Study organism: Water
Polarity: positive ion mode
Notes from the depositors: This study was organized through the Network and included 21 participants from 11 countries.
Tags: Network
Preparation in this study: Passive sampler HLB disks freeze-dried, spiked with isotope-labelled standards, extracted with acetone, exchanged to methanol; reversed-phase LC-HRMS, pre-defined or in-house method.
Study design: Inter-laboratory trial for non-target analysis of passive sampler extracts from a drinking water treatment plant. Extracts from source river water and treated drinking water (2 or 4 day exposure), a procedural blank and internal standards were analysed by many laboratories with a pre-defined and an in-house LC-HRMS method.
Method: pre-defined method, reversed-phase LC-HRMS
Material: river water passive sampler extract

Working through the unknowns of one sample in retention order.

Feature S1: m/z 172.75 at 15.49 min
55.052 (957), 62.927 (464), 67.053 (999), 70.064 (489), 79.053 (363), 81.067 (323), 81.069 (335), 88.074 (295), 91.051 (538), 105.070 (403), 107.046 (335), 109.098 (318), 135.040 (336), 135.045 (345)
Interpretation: Formula: undetermined. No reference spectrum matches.

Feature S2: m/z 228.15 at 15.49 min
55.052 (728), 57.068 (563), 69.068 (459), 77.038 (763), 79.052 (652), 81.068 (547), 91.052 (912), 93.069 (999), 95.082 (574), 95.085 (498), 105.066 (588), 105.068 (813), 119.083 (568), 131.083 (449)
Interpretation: Fragments with one fitting formula: 95.085 C7H11+. Formula: undetermined. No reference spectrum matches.

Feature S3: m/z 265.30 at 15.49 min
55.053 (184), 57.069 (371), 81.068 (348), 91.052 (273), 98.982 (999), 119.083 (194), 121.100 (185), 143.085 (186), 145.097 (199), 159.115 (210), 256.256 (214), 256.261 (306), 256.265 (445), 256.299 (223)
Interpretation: Formula: undetermined. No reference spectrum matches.

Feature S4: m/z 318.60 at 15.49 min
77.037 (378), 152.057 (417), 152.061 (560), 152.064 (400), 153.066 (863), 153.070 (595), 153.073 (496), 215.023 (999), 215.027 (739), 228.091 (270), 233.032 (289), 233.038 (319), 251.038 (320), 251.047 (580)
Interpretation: Formula: undetermined. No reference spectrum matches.

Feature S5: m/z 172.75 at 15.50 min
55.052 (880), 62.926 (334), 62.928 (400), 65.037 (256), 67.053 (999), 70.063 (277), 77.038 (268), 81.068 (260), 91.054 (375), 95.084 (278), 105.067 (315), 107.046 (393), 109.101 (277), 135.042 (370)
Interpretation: Formula: undetermined. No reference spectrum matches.

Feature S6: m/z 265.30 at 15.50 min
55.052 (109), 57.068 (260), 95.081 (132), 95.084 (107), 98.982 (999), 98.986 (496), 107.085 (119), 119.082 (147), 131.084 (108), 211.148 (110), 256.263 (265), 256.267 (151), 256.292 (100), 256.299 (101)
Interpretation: Formula: undetermined. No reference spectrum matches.

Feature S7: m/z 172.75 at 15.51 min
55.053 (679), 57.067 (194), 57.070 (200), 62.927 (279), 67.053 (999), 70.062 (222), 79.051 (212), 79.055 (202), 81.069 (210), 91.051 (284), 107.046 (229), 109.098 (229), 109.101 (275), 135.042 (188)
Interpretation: Formula: undetermined. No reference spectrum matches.

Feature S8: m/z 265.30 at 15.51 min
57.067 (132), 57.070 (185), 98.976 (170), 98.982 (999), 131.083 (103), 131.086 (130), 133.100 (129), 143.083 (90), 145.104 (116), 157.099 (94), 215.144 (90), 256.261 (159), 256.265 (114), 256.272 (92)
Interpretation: Fragments with one fitting formula: 57.070 C4H9+. Formula: undetermined. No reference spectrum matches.

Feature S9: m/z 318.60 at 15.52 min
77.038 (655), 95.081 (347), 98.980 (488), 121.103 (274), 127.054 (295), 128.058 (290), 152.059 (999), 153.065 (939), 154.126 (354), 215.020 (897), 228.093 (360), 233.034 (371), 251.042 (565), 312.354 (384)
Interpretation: Formula: undetermined. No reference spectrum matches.

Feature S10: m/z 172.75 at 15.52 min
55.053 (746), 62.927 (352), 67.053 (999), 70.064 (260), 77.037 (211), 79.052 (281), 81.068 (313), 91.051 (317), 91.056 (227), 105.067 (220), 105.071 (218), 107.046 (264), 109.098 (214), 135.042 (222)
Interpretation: Formula: undetermined. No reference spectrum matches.

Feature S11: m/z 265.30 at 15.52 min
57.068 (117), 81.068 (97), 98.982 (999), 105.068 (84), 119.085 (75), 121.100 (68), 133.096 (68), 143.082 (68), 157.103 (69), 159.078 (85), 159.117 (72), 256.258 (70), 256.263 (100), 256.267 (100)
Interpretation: Formula: undetermined. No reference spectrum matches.

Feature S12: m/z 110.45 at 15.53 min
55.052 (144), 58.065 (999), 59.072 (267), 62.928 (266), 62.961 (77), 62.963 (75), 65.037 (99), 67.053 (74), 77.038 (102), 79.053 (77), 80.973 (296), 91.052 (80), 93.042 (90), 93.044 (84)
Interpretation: Formula: undetermined. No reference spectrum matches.

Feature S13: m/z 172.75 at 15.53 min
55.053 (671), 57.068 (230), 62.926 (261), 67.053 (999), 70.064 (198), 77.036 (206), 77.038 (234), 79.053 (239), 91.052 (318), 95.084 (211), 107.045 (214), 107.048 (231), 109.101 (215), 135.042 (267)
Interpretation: Formula: undetermined. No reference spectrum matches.

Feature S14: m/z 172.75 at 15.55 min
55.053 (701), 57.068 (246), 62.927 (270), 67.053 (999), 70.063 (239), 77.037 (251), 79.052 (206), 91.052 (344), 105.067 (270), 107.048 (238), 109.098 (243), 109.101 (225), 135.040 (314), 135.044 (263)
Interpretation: Formula: undetermined. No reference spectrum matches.

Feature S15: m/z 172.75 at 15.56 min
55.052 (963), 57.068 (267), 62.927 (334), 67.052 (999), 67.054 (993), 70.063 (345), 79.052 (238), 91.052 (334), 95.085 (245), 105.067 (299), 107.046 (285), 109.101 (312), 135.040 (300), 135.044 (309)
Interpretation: Formula: undetermined. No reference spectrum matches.
